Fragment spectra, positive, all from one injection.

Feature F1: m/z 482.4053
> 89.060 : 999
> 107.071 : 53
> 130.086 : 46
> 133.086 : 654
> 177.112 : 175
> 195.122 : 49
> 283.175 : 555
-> C25H56NO7+; most likely C25H52O7 as [M+NH4]+. No structure assigned. Retention 905 s.
Peaks:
m/z 107.071 C4H11O3+
m/z 283.175 C12H27O7+
Possible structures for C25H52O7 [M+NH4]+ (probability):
CCCCCCCCCCCCCOCCOCCOCCOCCOCCOCCO (27%)
CCCCCCCCCCCC(C)OCCOCCOCCOCCOCCOCCO (in silico) (8%)
something else (65%)

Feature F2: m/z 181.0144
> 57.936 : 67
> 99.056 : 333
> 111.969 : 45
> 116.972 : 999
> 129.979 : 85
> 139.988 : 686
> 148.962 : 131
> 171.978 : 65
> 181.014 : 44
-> Reads as inorganic or metal-containing ion. Retention 905 s.

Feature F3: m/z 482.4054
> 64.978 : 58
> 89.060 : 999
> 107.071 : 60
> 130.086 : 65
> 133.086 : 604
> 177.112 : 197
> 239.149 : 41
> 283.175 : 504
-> C25H56NO7+; most likely C25H52O7 as [M+NH4]+. No structure assigned. Class: Organooxygen compounds. Retention 994 s.
Peaks:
m/z 107.071 C4H11O3+
m/z 239.149 C10H23O6+
m/z 283.175 C12H27O7+
Possible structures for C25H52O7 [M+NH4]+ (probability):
CCCCCCCCCCCCCOCCOCCOCCOCCOCCOCCO (27%)
CCCCCCCCCCCC(C)OCCOCCOCCOCCOCCOCCO (in silico) (8%)
something else (65%)

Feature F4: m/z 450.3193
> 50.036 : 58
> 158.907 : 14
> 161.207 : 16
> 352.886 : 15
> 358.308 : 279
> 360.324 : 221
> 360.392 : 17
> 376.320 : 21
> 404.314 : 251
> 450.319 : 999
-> Ion formula probably C24H45NNaO5+. Retention 946 s.
Peaks:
m/z 360.324 C22H43NNaO+ loss of C2H2O4
m/z 376.320 C22H43NNaO2+ loss of C2H2O3
m/z 404.314 C23H43NNaO3+ loss of CH2O2
m/z 450.319 C24H45NNaO5+ precursor

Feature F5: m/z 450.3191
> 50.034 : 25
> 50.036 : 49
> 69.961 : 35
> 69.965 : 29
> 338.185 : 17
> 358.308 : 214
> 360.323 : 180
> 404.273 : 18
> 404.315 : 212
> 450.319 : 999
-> Precursor loses CH2O2 to 404.315. Retention 998 s.

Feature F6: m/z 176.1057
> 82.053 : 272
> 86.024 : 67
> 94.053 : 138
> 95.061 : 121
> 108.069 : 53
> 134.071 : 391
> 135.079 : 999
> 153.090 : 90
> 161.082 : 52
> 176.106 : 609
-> Fragments with one fitting formula: 161.082 C8H9N4+, 134.071 C7H8N3+. Retention 897 s.

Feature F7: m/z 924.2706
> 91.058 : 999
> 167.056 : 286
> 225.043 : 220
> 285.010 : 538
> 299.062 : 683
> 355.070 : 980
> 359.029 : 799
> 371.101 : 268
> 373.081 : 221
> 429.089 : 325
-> Reads as siloxane background ion. Retention 943 s.

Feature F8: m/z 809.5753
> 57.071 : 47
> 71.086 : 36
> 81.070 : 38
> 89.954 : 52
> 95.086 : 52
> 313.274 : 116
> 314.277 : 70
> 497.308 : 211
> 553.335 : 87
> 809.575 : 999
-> Ion formula probably C44H82NaO11+. Retention 941 s.
Peaks:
m/z 57.071 C4H9+
m/z 71.086 C5H11+
m/z 81.070 C6H9+
m/z 95.086 C7H11+
m/z 313.274 C19H37O3+
m/z 497.308 C25H46NaO8+
m/z 553.335 C28H50NaO9+
m/z 809.575 C44H82NaO11+ precursor

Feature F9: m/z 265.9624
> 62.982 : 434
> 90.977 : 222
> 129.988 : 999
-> Reads as inorganic or metal-containing ion. Retention 995 s.

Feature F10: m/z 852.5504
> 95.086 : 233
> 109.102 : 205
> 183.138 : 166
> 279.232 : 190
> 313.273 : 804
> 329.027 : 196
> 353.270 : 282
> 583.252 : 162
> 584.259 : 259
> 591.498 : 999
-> Fragments with one fitting formula: 109.102 C8H13+, 95.086 C7H11+. Retention 963 s.

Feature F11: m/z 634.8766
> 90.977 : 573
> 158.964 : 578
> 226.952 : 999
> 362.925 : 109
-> Reads as inorganic or metal-containing ion. Retention 1011 s.

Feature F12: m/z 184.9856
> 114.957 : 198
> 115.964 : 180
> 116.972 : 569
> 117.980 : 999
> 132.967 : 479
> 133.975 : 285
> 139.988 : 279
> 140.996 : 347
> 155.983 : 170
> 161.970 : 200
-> Reads as inorganic or metal-containing ion. Retention 1007 s.

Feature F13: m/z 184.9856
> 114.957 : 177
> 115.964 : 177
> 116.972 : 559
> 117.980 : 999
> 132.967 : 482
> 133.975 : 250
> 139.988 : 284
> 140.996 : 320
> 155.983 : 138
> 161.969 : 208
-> Reads as inorganic or metal-containing ion. Retention 985 s.

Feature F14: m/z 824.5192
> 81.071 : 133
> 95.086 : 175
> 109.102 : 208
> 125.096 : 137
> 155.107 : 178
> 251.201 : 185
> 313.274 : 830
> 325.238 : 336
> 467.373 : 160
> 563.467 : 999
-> Fragments with one fitting formula: 155.107 C9H15O2+, 125.096 C8H13O+, 109.102 C8H13+, 95.086 C7H11+, 81.071 C6H9+. Retention 903 s.

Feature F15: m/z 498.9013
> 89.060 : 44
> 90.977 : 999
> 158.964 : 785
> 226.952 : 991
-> Reads as salt cluster ion (C7H3O10F6Na6+). Retention 1008 s.

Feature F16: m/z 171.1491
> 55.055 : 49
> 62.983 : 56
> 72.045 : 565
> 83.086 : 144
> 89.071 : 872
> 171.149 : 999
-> C9H19N2O+; most likely C9H18N2O as [M+H]+. No structure assigned. Retention 919 s.
Peaks:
m/z 55.055 C4H7+
m/z 72.045 C3H6NO+ loss of C6H13N
m/z 83.086 C6H11+ loss of C3H8N2O
m/z 89.071 C3H9N2O+ loss of C6H10
m/z 171.149 C9H19N2O+ precursor
Possible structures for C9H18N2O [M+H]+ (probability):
3-Cyclohexyl-1,1-dimethylurea, CN(C)C(=O)NC1CCCCC1 (28%)
something else (72%)

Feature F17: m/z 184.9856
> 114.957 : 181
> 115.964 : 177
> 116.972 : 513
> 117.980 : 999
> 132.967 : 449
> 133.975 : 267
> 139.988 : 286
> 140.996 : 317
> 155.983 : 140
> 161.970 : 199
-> Reads as inorganic or metal-containing ion. Retention 961 s.

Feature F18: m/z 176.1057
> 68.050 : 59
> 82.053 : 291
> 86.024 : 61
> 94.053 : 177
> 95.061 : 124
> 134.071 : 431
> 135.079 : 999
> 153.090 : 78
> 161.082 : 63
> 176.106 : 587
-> Fragments with one fitting formula: 161.082 C8H9N4+, 134.071 C7H8N3+, 68.050 C4H6N+. Retention 986 s.

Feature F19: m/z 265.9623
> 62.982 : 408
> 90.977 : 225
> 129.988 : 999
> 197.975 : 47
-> Reads as inorganic or metal-containing ion. Retention 973 s.

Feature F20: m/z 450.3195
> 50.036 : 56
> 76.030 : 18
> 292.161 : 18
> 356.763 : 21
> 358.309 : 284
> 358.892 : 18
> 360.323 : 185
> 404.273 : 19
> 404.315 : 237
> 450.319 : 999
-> Ion formula probably C24H45NNaO5+. Retention 915 s.
Peaks:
m/z 358.309 C22H41NNaO+ loss of C2H4O4
m/z 404.315 C23H43NNaO3+ loss of CH2O2
m/z 450.319 C24H45NNaO5+ precursor

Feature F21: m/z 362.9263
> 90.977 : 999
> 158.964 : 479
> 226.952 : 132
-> Reads as salt cluster ion (C5H5O10Na6+). Retention 1002 s.

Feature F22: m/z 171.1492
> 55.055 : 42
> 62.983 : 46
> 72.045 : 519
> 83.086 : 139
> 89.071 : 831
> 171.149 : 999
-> C9H19N2O+; most likely C9H18N2O as [M+H]+. No structure assigned. Retention 891 s.
Peaks:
m/z 55.055 C4H7+
m/z 72.045 C3H6NO+ loss of C6H13N
m/z 83.086 C6H11+ loss of C3H8N2O
m/z 89.071 C3H9N2O+ loss of C6H10
m/z 171.149 C9H19N2O+ precursor
Possible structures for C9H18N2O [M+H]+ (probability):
3-Cyclohexyl-1,1-dimethylurea, CN(C)C(=O)NC1CCCCC1 (28%)
something else (72%)

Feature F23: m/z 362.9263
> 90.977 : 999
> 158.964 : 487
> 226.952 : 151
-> Reads as salt cluster ion (C5H5O10Na6+). Retention 955 s.

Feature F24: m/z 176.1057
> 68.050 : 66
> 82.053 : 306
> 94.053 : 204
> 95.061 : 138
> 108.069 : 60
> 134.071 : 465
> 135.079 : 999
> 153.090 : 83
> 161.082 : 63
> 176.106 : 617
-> Fragments with one fitting formula: 161.082 C8H9N4+, 134.071 C7H8N3+, 68.050 C4H6N+. Retention 941 s.

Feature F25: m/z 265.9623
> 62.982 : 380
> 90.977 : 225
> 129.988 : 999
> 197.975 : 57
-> Reads as inorganic or metal-containing ion. Retention 900 s.

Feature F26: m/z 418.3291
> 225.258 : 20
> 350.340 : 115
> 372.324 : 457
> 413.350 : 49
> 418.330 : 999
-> Ion formula probably C24H45NNaO3+. Retention 1008 s.
Peaks:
m/z 225.258 C16H33+
m/z 372.324 C23H43NNaO+ loss of CH2O2
m/z 418.330 C24H45NNaO3+ precursor

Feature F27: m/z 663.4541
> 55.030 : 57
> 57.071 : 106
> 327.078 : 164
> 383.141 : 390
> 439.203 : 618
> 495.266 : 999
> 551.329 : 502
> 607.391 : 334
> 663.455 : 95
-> Likely Tris(2,4-di-tert-butylphenyl)phosphate, CC(C)(C)c1ccc(OP(=O)(Oc2ccc(C(C)(C)C)cc2C(C)(C)C)Oc2ccc(C(C)(C)C)cc2C(C)(C)C)c(C(C)(C)C)c1 or a close isomer (C42H63O4P, [M+H]+). Class: Organic phosphoric acids and derivatives. Retention 1020 s.
Peaks:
m/z 57.071 C4H9+
m/z 327.078 C18H16O4P+
m/z 383.141 C22H24O4P+
m/z 439.203 C26H32O4P+
m/z 495.266 C30H40O4P+
m/z 551.329 C34H48O4P+
m/z 607.391 C38H56O4P+ loss of C4H8
m/z 663.455 C42H64O4P+ precursor
Possible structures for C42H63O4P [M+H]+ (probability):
Tris(2,4-di-tert-butylphenyl)phosphate, CC(C)(C)c1ccc(OP(=O)(Oc2ccc(C(C)(C)C)cc2C(C)(C)C)Oc2ccc(C(C)(C)C)cc2C(C)(C)C)c(C(C)(C)C)c1 (31%)
tris(3,5-ditert-butylphenyl) phosphate, CC(C)(C)c1cc(OP(=O)(Oc2cc(C(C)(C)C)cc(C(C)(C)C)c2)Oc2cc(C(C)(C)C)cc(C(C)(C)C)c2)cc(C(C)(C)C)c1 (5%)
tris[2-(2,4,4-trimethylpentan-2-yl)phenyl] phosphate, CC(C)(C)CC(C)(C)c1ccccc1OP(=O)(Oc1ccccc1C(C)(C)CC(C)(C)C)Oc1ccccc1C(C)(C)CC(C)(C)C (5%)
something else (59%)

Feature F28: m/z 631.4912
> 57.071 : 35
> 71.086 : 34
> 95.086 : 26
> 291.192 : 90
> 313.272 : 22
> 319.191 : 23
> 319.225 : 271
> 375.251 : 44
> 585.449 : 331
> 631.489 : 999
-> Ion formula probably C37H68NaO6+. Retention 924 s.
Peaks:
m/z 57.071 C4H9+
m/z 71.086 C5H11+
m/z 95.086 C7H11+
m/z 319.191 C19H27O4+
m/z 319.225 C18H32NaO3+
m/z 375.251 C21H36NaO4+
m/z 585.449 C35H62NaO5+ loss of C2H6O
m/z 631.489 C37H68NaO6+ precursor

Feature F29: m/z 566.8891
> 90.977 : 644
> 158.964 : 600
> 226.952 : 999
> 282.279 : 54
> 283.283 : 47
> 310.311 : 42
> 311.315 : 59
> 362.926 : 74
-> Reads as inorganic or metal-containing ion. Retention 1013 s.

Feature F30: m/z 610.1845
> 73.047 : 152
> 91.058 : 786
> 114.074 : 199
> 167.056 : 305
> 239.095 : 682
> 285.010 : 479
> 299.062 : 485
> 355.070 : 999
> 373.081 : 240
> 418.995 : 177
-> Reads as siloxane background ion. Retention 976 s.

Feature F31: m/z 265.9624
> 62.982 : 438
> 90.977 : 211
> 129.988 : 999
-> Reads as inorganic or metal-containing ion. Retention 944 s.

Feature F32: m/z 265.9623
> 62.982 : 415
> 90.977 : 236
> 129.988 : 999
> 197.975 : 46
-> Reads as inorganic or metal-containing ion. Retention 923 s.

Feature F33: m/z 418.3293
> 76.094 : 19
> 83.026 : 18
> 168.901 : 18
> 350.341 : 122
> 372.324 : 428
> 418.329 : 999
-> Ion formula probably C24H45NNaO3+. Retention 974 s.
Peaks:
m/z 372.324 C23H43NNaO+ loss of CH2O2
m/z 418.329 C24H45NNaO3+ precursor

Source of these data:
Source given for the study: environmental samples
Extract: PPL solid-phase extraction
Method: laboratory 7
Material: algae extract
Dataset: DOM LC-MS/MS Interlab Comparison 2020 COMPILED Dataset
